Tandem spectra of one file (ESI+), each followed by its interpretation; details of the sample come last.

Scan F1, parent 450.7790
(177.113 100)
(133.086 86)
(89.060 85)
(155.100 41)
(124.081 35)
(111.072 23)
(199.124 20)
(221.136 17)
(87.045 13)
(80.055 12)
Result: By mass alone: 89.060 C4H9O2+, 87.045 C4H7O2+. Commonly read as 89.060 (polyethylene glycol unit), though other structures fit. RT = 213 s

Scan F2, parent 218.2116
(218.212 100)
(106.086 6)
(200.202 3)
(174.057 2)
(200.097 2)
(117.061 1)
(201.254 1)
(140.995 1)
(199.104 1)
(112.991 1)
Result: Ion formula probably C12H28NO2+. RT = 213 s

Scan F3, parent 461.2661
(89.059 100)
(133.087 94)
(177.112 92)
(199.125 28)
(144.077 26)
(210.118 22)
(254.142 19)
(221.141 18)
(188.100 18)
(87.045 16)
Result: By mass alone: 89.059 C4H9O2+, 87.045 C4H7O2+. Commonly read as 89.059 (polyethylene glycol unit), though other structures fit. RT = 213 s

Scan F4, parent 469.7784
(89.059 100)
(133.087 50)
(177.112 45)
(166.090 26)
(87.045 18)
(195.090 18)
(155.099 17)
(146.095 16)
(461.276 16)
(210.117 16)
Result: By mass alone: 146.095 C10H12N+, 89.059 C4H9O2+. Commonly read as 89.059 (polyethylene glycol unit), though other structures fit. RT = 213 s

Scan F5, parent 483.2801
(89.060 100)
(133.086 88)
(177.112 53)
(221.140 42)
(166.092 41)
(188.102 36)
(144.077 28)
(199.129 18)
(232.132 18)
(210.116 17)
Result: By mass alone: 133.086 C6H13O3+, 89.060 C4H9O2+. Commonly read as 133.086 (polyethylene glycol unit), 89.060 (polyethylene glycol unit), though other structures fit. RT = 214 s

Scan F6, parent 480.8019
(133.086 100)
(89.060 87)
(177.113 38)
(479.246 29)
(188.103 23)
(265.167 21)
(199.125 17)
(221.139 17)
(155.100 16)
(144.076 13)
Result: By mass alone: 133.086 C6H13O3+, 89.060 C4H9O2+. Commonly read as 133.086 (polyethylene glycol unit), 89.060 (polyethylene glycol unit), though other structures fit. RT = 214 s

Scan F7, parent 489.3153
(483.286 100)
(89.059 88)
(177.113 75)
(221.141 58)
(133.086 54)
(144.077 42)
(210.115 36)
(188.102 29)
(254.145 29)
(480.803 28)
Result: By mass alone: 133.086 C6H13O3+, 89.059 C4H9O2+. Commonly read as 133.086 (polyethylene glycol unit), 89.059 (polyethylene glycol unit), though other structures fit. RT = 214 s

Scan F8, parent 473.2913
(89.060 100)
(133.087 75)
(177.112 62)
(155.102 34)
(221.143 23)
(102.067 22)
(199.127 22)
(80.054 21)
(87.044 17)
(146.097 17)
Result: By mass alone: 146.097 C10H12N+, 133.087 C6H13O3+, 89.060 C4H9O2+, 87.044 C4H7O2+. Commonly read as 133.087 (polyethylene glycol unit), 89.060 (polyethylene glycol unit), though other structures fit. RT = 215 s

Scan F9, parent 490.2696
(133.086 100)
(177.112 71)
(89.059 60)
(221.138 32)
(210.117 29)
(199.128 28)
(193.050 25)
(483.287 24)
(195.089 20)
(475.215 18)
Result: By mass alone: 89.059 C4H9O2+. Commonly read as 89.059 (polyethylene glycol unit), though other structures fit. RT = 216 s

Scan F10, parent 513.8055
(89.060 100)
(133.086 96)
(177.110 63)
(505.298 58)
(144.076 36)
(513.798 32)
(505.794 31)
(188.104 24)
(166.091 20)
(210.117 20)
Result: By mass alone: 144.076 C5H10N3O2+, 133.086 C6H13O3+, 89.060 C4H9O2+. Commonly read as 133.086 (polyethylene glycol unit), 89.060 (polyethylene glycol unit), though other structures fit. RT = 216 s

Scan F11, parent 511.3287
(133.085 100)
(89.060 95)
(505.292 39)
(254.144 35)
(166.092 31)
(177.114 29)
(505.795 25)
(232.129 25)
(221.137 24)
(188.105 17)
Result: Ion formula probably C28H47O8+. This scan alone may not settle the call. Much of the strong signal is not assigned to this ion. RT = 217 s

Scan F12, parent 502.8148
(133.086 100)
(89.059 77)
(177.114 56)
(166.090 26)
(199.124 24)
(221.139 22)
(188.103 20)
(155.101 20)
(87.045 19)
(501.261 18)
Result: By mass alone: 133.086 C6H13O3+, 89.059 C4H9O2+. Commonly read as 133.086 (polyethylene glycol unit), 89.059 (polyethylene glycol unit), though other structures fit. RT = 218 s

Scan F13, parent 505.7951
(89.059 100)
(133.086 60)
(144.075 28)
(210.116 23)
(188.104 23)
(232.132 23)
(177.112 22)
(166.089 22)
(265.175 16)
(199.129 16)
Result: By mass alone: 89.059 C4H9O2+. Commonly read as 89.059 (polyethylene glycol unit), though other structures fit. RT = 218 s

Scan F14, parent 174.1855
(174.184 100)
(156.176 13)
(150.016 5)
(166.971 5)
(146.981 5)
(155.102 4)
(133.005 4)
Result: Ion formula probably C10H24NO+. RT = 218 s

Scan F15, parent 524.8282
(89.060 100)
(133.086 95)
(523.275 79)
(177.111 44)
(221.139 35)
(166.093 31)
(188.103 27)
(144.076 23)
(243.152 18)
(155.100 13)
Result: By mass alone: 133.086 C6H13O3+, 89.060 C4H9O2+. Commonly read as 133.086 (polyethylene glycol unit), 89.060 (polyethylene glycol unit), though other structures fit. RT = 218 s

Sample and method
Source: Homo sapiens
MS platform: maXis
Study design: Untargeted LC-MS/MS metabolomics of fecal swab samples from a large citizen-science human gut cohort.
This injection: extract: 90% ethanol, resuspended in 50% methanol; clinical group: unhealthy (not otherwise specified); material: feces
Title: AmericanGut3K dataset
Repository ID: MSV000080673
